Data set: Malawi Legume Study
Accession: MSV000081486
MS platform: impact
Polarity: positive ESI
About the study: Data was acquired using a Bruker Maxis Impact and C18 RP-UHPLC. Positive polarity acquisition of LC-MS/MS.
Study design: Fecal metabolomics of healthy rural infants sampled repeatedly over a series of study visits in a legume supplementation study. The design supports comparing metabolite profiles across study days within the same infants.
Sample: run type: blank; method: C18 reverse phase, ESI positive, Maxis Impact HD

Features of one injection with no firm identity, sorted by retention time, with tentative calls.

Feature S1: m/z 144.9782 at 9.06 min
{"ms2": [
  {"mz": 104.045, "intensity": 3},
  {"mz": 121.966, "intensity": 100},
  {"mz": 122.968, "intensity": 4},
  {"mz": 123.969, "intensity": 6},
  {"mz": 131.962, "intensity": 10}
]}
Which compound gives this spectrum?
Likely inorganic or metal-containing ion.

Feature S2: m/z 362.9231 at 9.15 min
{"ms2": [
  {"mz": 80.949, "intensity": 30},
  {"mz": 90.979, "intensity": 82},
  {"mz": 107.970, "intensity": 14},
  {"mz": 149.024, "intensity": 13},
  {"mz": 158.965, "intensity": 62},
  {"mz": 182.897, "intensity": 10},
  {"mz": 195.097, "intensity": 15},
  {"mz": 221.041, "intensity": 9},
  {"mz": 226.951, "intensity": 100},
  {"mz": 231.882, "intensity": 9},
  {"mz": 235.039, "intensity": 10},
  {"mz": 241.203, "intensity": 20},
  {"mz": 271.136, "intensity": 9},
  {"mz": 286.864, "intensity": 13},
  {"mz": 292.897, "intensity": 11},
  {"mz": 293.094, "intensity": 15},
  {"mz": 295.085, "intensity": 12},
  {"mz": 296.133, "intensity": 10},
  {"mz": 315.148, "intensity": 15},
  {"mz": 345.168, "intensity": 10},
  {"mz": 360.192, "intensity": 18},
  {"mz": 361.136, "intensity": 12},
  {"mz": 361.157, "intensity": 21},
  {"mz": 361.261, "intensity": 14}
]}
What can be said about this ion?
Likely inorganic or metal-containing ion. This scan alone may not settle the call.

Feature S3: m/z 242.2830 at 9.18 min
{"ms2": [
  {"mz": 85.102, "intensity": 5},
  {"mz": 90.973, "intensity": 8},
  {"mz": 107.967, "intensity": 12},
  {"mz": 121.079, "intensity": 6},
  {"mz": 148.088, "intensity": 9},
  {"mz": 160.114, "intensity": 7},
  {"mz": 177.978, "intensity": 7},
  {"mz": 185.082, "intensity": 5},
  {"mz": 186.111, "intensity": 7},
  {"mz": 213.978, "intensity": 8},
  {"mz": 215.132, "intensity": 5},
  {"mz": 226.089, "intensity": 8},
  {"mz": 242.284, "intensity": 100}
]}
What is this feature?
Best ion formula, uncertain: C16H36N+. This scan alone may not settle the call.

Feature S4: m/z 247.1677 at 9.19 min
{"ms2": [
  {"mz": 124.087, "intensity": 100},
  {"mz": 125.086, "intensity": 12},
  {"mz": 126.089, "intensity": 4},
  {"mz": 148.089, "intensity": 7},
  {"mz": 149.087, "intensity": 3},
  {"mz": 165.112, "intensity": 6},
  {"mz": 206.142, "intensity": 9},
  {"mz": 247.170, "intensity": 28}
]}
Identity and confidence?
Best ion formula, uncertain: C12H19N6+. This scan alone may not settle the call.
Peak assignments: 124.087: C6H10N3+; 247.170: C12H19N6+ (precursor)

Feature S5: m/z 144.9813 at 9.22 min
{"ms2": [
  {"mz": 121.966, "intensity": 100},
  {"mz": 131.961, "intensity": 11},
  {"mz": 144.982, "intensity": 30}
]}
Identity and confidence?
Likely inorganic or metal-containing ion.

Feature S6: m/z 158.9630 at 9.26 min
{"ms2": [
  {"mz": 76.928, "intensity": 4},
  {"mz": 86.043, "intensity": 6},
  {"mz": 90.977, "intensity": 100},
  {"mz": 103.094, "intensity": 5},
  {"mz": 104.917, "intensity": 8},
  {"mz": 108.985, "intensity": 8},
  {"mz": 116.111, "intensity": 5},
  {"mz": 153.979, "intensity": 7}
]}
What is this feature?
Reads as salt cluster ion (C2H2O4Na3+). This scan alone may not settle the call.

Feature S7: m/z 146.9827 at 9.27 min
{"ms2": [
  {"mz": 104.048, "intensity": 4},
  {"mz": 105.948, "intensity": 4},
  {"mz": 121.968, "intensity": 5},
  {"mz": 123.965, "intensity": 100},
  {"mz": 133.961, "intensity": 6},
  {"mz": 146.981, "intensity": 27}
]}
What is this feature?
Likely inorganic or metal-containing ion.

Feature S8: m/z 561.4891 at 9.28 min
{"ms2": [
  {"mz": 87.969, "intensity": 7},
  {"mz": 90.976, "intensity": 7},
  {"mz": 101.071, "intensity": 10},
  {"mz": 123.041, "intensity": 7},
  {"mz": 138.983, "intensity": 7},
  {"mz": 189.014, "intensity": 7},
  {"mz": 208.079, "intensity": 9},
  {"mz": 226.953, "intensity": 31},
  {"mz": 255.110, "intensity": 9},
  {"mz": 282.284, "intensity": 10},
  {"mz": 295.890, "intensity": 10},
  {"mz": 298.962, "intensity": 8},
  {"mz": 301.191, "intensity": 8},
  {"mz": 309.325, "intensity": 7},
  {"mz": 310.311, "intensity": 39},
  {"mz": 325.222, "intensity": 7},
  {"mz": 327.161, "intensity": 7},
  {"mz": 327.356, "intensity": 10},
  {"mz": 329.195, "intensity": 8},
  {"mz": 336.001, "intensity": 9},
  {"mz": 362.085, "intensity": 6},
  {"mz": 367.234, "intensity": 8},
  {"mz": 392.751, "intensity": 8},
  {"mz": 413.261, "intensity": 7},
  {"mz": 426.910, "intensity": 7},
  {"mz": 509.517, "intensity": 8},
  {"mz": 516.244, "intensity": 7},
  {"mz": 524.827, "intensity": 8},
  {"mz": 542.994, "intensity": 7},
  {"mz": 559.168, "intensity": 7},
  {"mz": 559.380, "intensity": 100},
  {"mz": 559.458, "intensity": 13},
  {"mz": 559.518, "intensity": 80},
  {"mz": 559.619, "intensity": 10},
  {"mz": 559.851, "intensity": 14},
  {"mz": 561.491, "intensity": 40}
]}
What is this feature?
Best ion formula, uncertain: C34H66NaO4+. This ion alone may not settle the call. Some main peaks are unassigned, so the spectrum may be mixed.
